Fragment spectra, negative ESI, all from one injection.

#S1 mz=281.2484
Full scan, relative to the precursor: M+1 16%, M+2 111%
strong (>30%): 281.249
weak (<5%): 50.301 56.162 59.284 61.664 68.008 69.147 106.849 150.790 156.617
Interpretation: Ion formula probably C18H33O2-. A better scan would help confirm this. Eluted at 6.3 min. Collision energy 30.

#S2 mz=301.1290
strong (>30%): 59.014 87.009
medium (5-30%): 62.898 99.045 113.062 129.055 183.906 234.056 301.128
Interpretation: Ion formula probably C14H21O7-. (p = 0.87) The spectrum may be mixed. Eluted at 6.3 min. Collision energy 30.

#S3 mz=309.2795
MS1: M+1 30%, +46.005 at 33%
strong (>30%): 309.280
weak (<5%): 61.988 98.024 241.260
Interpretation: Ion formula probably C20H37O2-. Eluted at 6.3 min. Collision energy 30.

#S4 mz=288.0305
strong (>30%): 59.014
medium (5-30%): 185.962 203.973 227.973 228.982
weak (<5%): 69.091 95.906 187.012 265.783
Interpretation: Formula candidates: C11H12Cl2N3O2- 0.65. If right, neutral C11H13Cl2N3O2, [M-H]-. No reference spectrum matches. The spectrum may be mixed. Eluted at 6.3 min. Collision energy 30.

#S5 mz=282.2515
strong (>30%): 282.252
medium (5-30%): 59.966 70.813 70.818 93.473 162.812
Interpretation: Ion formula probably C18H33O2-. The selected precursor is its M+1 isotope peak. Eluted at 6.3 min. Collision energy 30.

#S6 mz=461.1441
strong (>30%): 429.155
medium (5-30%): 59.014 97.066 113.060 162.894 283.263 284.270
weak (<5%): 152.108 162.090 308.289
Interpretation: Formula candidates: C23H25O10- 0.82. If right, neutral C23H26O10, [M-H]-. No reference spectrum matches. The spectrum may be mixed. Eluted at 6.3 min. Collision energy 30.

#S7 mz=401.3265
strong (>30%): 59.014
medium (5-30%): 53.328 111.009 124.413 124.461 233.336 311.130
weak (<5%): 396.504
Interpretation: Ion formula probably C23H45O5-. (p = 0.54) The spectrum may be mixed. Eluted at 6.3 min. Collision energy 30.

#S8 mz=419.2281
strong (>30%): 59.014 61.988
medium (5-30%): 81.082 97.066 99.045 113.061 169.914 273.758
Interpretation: The ion is C20H35O9-. A better scan would help confirm this. (p = 0.92). Eluted at 6.3 min. Collision energy 30.

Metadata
Source: Caenorhabditis elegans
Mass spectrometer: Thermo Orbitrap ID-X Tribrid
This injection: material: whole worms (day 1 adults); medium: NGM plates with OP50, 51 mM NaCl; time: day 1 adult; method: negative mode lipidomics, C18; genotype: osm-8(dr170) mutant; sample source: C.Elegans tissue
Study: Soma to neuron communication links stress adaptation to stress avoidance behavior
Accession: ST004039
